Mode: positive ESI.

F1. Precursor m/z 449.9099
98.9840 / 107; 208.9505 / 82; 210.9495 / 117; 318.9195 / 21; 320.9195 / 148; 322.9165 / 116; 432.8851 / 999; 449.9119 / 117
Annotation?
Reads as inorganic or metal-containing ion. Eluted at 50 s.

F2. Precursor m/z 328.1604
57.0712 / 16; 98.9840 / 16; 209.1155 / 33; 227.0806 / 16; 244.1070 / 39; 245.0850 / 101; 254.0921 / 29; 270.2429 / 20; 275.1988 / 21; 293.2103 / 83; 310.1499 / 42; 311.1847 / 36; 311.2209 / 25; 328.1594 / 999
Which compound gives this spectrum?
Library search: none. No confident formula. Precursor loses H2O to 310.1499. Eluted at 33 s.

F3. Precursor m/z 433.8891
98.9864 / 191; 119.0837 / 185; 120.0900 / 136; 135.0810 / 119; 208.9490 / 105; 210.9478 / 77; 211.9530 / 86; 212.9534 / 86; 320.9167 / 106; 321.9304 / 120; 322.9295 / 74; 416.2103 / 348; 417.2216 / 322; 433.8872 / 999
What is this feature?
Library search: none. No confident formula. Fragments with one fitting formula: 135.0810 C9H11O+. Eluted at 49 s.

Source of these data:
Source: Mus musculus
Strain: C57BL/6
Time: 16 weeks of age
Material: dorsal root ganglia
Treatment: control diet
Study: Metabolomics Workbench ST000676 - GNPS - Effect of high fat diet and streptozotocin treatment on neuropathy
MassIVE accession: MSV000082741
